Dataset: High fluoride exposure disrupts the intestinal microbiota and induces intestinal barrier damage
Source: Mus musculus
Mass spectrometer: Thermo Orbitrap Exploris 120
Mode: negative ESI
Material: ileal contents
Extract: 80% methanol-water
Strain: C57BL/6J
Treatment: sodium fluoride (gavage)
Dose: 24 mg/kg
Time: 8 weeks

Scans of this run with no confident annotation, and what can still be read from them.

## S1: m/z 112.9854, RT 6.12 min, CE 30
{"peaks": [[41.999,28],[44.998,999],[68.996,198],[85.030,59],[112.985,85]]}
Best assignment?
Tentative composition C2F3O2-. Some main peaks are unassigned, so the spectrum may be mixed.

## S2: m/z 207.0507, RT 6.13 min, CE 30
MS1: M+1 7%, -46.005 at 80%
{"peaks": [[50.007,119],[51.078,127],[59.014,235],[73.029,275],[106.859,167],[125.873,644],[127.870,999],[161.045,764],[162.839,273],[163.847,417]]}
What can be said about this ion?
Composition C7H11O7-; not identified further. Some main peaks are unassigned, so the spectrum may be mixed.

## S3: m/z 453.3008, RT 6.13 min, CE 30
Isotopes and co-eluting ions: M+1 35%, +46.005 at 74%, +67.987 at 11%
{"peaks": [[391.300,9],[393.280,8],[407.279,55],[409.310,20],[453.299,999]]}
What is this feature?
Tentative composition C29H41O4-.

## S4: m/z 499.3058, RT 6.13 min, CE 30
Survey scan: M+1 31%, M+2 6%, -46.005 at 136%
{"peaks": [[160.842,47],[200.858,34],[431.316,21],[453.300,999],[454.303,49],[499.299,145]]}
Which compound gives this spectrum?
Tentative composition C30H43O6-.

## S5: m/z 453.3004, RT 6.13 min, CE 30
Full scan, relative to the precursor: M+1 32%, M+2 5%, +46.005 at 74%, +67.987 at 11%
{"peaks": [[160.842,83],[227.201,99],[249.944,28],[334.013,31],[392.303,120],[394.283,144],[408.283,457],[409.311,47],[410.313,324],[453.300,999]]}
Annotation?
Tentative composition C29H41O4-. A better scan would help confirm this. Some main peaks are unassigned, so the spectrum may be mixed.

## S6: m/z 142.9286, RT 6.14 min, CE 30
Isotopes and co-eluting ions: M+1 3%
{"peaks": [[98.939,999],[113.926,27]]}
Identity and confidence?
Reads as inorganic or metal-containing ion. A better scan would help confirm this.

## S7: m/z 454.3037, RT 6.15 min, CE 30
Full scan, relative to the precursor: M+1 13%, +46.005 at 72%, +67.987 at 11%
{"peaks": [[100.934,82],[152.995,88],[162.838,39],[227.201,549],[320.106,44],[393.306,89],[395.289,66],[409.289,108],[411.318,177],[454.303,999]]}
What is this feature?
Tentative composition C29H41O4-. What was isolated is the M+1 isotope of that ion.

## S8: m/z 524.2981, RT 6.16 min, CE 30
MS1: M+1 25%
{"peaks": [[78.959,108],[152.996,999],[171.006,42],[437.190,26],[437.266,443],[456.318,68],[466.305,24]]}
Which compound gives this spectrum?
A weak lead: LPS 18:0, C24H48NO9P, [M-H]-.

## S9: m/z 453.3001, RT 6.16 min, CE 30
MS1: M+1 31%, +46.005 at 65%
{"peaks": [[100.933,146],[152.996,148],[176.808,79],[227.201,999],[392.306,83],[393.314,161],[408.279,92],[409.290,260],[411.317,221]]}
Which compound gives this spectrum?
Tentative composition C29H41O4-.

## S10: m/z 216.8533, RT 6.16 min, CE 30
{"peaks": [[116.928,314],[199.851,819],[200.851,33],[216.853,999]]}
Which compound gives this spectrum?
Reads as inorganic or metal-containing ion.

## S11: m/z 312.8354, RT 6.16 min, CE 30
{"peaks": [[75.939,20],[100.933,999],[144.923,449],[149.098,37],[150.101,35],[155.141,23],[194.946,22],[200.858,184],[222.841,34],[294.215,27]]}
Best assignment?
Reads as inorganic or metal-containing ion.

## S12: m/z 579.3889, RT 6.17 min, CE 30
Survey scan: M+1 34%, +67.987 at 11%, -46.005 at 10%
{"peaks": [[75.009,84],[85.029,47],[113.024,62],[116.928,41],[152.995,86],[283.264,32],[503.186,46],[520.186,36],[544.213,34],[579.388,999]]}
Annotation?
Tentative composition C33H55O8-.

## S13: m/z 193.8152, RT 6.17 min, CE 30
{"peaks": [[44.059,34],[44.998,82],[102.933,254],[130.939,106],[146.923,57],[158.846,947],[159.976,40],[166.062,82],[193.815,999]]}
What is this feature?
Reads as inorganic or metal-containing ion.

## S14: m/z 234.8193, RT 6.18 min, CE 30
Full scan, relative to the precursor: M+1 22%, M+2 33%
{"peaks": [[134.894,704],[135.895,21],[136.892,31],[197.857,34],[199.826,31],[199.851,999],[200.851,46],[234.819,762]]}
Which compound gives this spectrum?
Reads as inorganic or metal-containing ion.

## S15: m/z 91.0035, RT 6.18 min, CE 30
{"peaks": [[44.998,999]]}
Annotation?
Tentative composition C2H3O4-. A better scan would help confirm this.

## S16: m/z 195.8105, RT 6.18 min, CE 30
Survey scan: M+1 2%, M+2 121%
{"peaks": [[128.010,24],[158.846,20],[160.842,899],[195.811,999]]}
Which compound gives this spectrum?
Reads as inorganic or metal-containing ion. A better scan would help confirm this.

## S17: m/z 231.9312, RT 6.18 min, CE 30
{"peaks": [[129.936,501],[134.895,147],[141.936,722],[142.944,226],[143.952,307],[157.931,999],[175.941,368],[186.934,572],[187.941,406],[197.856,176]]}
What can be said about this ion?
Reads as inorganic or metal-containing ion.

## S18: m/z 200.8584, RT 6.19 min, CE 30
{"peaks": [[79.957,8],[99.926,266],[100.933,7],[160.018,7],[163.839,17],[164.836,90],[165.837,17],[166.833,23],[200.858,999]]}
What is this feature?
Reads as inorganic or metal-containing ion.

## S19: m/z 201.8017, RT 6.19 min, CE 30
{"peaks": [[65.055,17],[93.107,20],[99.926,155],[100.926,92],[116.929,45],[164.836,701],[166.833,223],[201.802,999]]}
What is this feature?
Reads as inorganic or metal-containing ion.

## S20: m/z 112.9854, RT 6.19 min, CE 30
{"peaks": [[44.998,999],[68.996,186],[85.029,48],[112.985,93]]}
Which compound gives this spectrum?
Composition C2F3O2-; not identified further. Some main peaks are unassigned, so the spectrum may be mixed.

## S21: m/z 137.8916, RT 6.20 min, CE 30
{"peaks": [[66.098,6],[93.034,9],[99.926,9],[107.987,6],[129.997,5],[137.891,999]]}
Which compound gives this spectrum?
Reads as inorganic or metal-containing ion. A better scan would help confirm this.

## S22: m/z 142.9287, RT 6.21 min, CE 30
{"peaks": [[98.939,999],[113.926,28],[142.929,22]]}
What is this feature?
Reads as inorganic or metal-containing ion. A better scan would help confirm this.

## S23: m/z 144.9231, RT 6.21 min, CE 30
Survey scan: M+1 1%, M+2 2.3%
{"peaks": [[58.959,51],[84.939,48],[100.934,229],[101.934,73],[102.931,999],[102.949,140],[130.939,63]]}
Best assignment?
Reads as inorganic or metal-containing ion.

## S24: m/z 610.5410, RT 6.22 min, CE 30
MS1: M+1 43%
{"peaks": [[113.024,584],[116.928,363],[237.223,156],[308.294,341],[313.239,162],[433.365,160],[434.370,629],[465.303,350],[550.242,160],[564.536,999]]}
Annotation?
Tentative composition C37H72NO5-.

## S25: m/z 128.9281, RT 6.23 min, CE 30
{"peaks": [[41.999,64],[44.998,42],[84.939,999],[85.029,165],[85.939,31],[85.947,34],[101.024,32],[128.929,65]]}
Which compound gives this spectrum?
Reads as inorganic or metal-containing ion. The spectrum may be mixed.

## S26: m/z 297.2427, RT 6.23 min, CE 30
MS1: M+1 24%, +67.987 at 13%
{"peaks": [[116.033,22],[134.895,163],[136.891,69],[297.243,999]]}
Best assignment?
Composition C18H33O3-; not identified further. A better scan would help confirm this.

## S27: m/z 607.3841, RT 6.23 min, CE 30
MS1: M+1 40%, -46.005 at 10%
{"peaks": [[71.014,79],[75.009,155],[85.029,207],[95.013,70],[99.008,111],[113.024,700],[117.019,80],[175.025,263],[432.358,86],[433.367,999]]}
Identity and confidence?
Tentative composition C34H55O9-.

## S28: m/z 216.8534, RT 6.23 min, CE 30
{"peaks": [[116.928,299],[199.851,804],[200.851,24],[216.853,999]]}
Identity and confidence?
Reads as inorganic or metal-containing ion.

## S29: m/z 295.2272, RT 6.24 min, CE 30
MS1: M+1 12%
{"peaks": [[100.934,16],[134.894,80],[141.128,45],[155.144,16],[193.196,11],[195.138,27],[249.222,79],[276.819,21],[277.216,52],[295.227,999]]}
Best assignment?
Composition C18H31O3-; not identified further. Likely class: Fatty Acyls.

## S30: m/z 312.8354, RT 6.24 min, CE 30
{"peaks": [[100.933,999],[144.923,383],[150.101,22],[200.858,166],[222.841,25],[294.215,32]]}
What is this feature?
Reads as inorganic or metal-containing ion.

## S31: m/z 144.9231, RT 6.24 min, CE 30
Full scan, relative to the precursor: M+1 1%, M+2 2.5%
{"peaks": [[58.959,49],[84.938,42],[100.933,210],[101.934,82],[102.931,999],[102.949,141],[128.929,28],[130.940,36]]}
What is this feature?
Reads as inorganic or metal-containing ion.

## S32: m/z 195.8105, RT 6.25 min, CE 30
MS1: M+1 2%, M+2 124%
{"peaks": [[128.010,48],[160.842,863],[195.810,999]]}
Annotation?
Reads as inorganic or metal-containing ion. A better scan would help confirm this.

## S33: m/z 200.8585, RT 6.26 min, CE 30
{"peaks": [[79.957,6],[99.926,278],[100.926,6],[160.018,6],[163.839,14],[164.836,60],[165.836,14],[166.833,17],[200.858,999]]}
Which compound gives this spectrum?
Reads as inorganic or metal-containing ion.

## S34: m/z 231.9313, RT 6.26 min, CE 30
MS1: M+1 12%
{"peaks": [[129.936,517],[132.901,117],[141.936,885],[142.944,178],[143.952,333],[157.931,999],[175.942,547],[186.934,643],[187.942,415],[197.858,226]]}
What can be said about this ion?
Reads as inorganic or metal-containing ion.
